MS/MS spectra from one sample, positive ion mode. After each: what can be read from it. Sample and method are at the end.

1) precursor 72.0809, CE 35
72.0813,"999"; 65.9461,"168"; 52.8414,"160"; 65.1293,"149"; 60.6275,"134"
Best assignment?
Best ion formula, uncertain: C4H10N+. Another ion of the same compound would help confirm this. Retention time: 10.8 min.

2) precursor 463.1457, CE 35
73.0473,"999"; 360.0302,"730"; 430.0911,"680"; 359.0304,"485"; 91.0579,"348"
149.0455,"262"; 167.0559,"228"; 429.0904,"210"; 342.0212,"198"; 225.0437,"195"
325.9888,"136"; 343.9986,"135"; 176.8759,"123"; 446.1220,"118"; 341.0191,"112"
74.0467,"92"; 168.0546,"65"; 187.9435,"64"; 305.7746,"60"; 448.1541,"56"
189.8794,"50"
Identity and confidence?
Likely siloxane background ion. Retention time: 10.7 min.

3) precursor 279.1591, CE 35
149.0240,"999" (C8H5O3+); 59.0495,"389" (C3H7O+); 103.0759,"271" (C5H11O2+); 57.0703,"247" (C4H9+); 219.0579,"126"
71.0859,"108" (C5H11+); 85.1014,"80" (C6H13+); 201.0472,"77"; 104.0791,"53"; 121.0288,"51" (C7H5O2+)
60.0528,"45"; 173.0522,"35"; 121.0865,"33"
What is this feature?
Likely formula C16H22O4 ([M+H]+, ion C16H23O4+). Likely class: Benzene and substituted derivatives. The spectrum may be mixed. Retention time: 10.7 min.
Candidates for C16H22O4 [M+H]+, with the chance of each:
30% Dibutyl phthalate, CCCCOC(=O)c1ccccc1C(=O)OCCCC
8% Diisobutyl phthalate, CC(C)COC(=O)c1ccccc1C(=O)OCC(C)C
7% Octyl hydrogen phthalate, CCCCCCCCOC(=O)c1ccccc1C(=O)O
55% something else

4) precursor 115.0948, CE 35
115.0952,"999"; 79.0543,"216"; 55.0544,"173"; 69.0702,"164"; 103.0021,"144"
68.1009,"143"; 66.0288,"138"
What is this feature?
The ion is C6H12NO+. What was isolated is the M+1 isotope of that ion. The spectrum may be mixed. Retention time: 10.7 min.

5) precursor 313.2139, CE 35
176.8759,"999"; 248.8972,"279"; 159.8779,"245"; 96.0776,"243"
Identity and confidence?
The ion is C16H34KO3+. Another ion of the same compound would help confirm this. Some main peaks are unassigned, so the spectrum may be mixed. Retention time: 10.7 min.

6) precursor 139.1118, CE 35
69.0339,"999" (C4H5O+); 139.1121,"413" (C9H15O+ (precursor)); 95.9731,"167"; 93.0703,"152" (C7H9+); 54.9431,"138"
50.0803,"124"
Identity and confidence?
[M+H]+ of C9H14O; a weak lead is Isophorone, CC1=CC(=O)CC(C)(C)C1 or something close to it. Retention time: 10.7 min.
Candidates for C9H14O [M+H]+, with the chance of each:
49% Isophorone, CC1=CC(=O)CC(C)(C)C1
5% 6-methylocta-2,5-dien-4-one, CC=CC(=O)C=C(C)CC
4% 3,5,6-trimethylcyclohex-2-en-1-one, CC1=CC(=O)C(C)C(C)C1
42% something else

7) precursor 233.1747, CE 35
57.0339,"999" (C3H5O+); 59.0494,"267" (C3H7O+); 51.4271,"73"; 79.4605,"73"; 214.6304,"69"
61.8497,"68"; 51.3958,"68"; 110.7983,"67"; 131.2054,"67"; 51.0668,"65"
72.6487,"62"; 65.4785,"62"
What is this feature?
The ion is C12H25O4+. Retention time: 10.7 min.

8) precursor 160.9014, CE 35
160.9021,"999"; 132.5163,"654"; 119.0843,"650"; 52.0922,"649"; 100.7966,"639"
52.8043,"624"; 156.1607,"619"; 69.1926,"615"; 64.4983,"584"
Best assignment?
Likely inorganic or metal-containing ion. A better scan would help confirm this. Retention time: 10.8 min.

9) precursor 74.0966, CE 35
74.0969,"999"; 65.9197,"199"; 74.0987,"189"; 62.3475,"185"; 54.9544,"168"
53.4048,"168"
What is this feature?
The ion is C4H12N+. A better scan would help confirm this. Retention time: 10.8 min.

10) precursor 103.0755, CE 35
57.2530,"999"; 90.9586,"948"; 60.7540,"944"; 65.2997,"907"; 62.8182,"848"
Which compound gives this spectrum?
The ion is C5H11O2+. A better scan would help confirm this. Some main peaks are unassigned, so the spectrum may be mixed. Retention time: 10.7 min.

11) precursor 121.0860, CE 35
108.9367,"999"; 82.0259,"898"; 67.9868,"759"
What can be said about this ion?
Best ion formula, uncertain: C5H13O3+. Some main peaks are unassigned, so the spectrum may be mixed. Retention time: 10.7 min.

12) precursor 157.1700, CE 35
58.0655,"999" (C3H8N+); 157.1705,"388" (C9H21N2+ (precursor)); 140.1440,"321" (C9H18N+); 63.9893,"49"; 58.9463,"44"
Which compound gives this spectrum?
Likely formula C9H20N2 ([M+H]+, ion C9H21N2+). Retention time: 10.8 min.

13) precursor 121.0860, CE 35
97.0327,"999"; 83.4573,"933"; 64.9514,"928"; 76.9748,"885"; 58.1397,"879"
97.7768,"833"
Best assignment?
Best ion formula, uncertain: C5H13O3+. Some main peaks are unassigned, so the spectrum may be mixed. Retention time: 10.8 min.

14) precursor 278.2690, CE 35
59.0495,"999" (C3H7O+); 103.0759,"669" (C5H11O2+); 57.0702,"340" (C4H9+); 71.0860,"321" (C5H11+); 85.1016,"206" (C6H13+)
121.0865,"182" (C5H13O3+); 149.0239,"100"; 219.0573,"36"
What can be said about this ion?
[M+NH4]+ of C15H32O3; a weak lead is 1-[2-(2-methoxyethoxy)ethoxy]decane, CCCCCCCCCCOCCOCCOC or something close to it. Likely class: Organooxygen compounds. Retention time: 10.8 min.
Candidates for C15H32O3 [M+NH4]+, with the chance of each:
52% 1-[2-(2-methoxyethoxy)ethoxy]decane, CCCCCCCCCCOCCOCCOC
4% 2-(1-decoxypropan-2-yloxy)ethanol, CCCCCCCCCCOCC(C)OCCO
44% something else

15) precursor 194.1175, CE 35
135.0448,"999" (C8H7O2+); 194.1184,"891" (C11H16NO2+ (precursor)); 107.0493,"568" (C7H7O+); 59.0493,"512" (C3H7O+); 58.0653,"340" (C3H8N+)
149.9804,"230"; 149.9730,"186"; 149.9949,"176"; 68.9149,"169"; 180.8290,"165"
150.0091,"150"; 132.0509,"147"; 137.0526,"145"
Annotation?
The ion is C11H16NO2+. A better scan would help confirm this. Retention time: 10.8 min.
Candidates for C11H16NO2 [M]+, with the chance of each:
27% (4-carboxyphenyl)methyl-trimethylazanium, C[N+](C)(C)Cc1ccc(C(=O)O)cc1
73% something else

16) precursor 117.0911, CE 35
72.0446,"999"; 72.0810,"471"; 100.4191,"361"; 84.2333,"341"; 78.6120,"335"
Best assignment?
Likely formula C6H12O2 ([M+H]+, ion C6H13O2+). Some main peaks are unassigned, so the spectrum may be mixed. Retention time: 10.7 min.

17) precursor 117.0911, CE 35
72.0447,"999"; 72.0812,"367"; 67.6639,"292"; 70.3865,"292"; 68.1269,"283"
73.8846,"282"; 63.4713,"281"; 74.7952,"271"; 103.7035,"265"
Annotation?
Likely formula C6H12O2 ([M+H]+, ion C6H13O2+). Some main peaks are unassigned, so the spectrum may be mixed. Retention time: 10.8 min.

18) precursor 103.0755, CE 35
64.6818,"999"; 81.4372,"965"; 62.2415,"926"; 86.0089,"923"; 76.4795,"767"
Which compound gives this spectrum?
The ion is C5H11O2+. A better scan would help confirm this. Some main peaks are unassigned, so the spectrum may be mixed. Retention time: 10.8 min.

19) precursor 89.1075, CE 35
72.0812,"999" (C4H10N+); 85.3463,"45"; 84.7868,"42"; 64.9952,"41"
Best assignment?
Likely formula C4H12N2 ([M+H]+, ion C4H13N2+). Likely class: Organonitrogen compounds. A better scan would help confirm this. Retention time: 10.8 min.
Candidates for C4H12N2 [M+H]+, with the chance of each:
33% Putrescine, NCCCCN
4% 1,1-Dimethylethylenediamine, CN(C)CCN
4% N-Ethylethylenediamine, CCNCCN
59% something else

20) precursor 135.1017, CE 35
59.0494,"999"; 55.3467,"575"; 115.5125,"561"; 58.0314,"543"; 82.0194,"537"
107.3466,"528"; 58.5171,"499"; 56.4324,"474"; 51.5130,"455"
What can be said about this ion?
Likely formula C6H14O3 ([M+H]+, ion C6H15O3+). Some main peaks are unassigned, so the spectrum may be mixed. Retention time: 10.8 min.

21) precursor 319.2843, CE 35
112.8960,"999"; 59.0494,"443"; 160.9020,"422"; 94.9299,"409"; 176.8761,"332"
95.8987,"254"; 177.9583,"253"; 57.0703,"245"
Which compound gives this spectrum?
Best ion formula, uncertain: C18H39O4+. Another ion of the same compound would help confirm this. Some main peaks are unassigned, so the spectrum may be mixed. Retention time: 10.7 min.

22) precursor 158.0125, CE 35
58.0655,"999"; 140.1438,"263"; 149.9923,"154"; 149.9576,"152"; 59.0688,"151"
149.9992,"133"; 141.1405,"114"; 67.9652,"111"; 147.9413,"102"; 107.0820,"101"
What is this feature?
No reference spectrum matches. No formula scored well. Retention time: 10.8 min.

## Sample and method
Organism or sample type: Vibrio cholerae
Acquired on: Thermo Fusion Orbitrap
Strain: N16961 background
Method: hilic pos
Material: bacterial cells
This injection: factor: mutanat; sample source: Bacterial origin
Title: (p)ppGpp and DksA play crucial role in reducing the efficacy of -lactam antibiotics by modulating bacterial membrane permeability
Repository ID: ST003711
